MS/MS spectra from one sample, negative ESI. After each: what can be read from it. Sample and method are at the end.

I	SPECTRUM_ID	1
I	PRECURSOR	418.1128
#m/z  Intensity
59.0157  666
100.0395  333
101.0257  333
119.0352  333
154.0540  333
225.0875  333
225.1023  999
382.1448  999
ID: Ion formula probably C14H25ClNO11-. This scan alone may not settle the call. Observed at 7.0 min.

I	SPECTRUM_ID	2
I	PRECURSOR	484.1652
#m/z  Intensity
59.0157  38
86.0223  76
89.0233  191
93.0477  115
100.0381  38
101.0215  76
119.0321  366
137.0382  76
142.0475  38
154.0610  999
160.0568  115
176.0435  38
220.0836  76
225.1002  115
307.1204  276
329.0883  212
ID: Small ions: 89.0233 C3H5O3-. Observed at 7.0 min.

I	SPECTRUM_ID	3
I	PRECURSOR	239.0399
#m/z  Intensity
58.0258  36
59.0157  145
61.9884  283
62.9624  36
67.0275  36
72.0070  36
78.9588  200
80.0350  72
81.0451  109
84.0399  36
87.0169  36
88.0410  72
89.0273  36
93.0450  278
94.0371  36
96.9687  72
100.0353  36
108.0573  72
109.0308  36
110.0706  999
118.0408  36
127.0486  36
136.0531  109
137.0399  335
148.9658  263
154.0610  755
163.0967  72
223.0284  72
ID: Small ions: 88.0410 C3H6NO2-, 81.0451 C4H5N2-. Observed at 7.0 min.

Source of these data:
Organism: Homo sapiens
Mass spectrometer: ABI Sciex 6600 TripleTOF
Study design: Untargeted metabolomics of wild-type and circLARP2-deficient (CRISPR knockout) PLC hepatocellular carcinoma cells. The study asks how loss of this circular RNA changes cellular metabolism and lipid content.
Sample: material: Cultured cells; genotype: circLARP2 knockout; strain: PLC/PRF/5 (PLC) hepatocellular carcinoma cell line; chromatography: HILIC; ACQUITY UPLC BEH Amide (100 x 2.1mm,1.7um)
Dataset: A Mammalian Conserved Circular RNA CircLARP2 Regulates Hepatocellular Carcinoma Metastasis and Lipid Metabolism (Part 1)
